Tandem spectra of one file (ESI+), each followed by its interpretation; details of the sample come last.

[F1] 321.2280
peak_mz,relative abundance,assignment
75.100,33,
99.092,4,C5H11N2+
100.076,32,C5H10NO+
101.079,2,
103.075,2,
111.044,4,C6H7O2+
149.071,3,
155.070,10,
173.081,11,C9H9N4+ loss of C8H20O2
175.050,2,
204.149,2,
214.217,2,
217.107,15,
248.139,69,C13H18N3O2+ loss of C4H11N
249.142,13,
261.133,3,
305.158,3,
321.228,100,precursor
Best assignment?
Tentatively CCN(CC)C(=O)Nc1ccc(C)c(NC(=O)N(CC)CC)c1 or a related isomer (C17H28N4O2, [M+H]+). Confidence 0.51. Eluted at 3.9 min.
Possible structures for C17H28N4O2 [M+H]+ (probability): CCN(CC)C(=O)Nc1ccc(C)c(NC(=O)N(CC)CC)c1 (0.31); CCN(CC)C(=O)Nc1cccc(NC(=O)N(CC)CC)c1C (0.04); none of these (0.65)

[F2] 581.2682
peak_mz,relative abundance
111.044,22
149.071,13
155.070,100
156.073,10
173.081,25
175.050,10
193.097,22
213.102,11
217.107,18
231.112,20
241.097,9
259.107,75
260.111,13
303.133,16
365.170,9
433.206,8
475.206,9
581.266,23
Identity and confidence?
Tentative formulas, best first: C28H41N2O11+ (score 0.17, explains 96%). Eluted at 3.9 min.

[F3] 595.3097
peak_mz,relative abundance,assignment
123.093,1,
130.159,2,
155.070,1,
173.083,1,C8H13O4+
193.100,1,
217.107,1,C10H17O5+
595.308,100,precursor
Identity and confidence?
C26H52KO12+; most likely C26H52O12 as [M+K]+. No structure assigned. Likely class: Organooxygen compounds. Another ion of the same compound would help confirm this. Confidence 0.91. Eluted at 3.9 min.

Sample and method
Sample origin: Homo sapiens
Acquired on: Q Exactive
Study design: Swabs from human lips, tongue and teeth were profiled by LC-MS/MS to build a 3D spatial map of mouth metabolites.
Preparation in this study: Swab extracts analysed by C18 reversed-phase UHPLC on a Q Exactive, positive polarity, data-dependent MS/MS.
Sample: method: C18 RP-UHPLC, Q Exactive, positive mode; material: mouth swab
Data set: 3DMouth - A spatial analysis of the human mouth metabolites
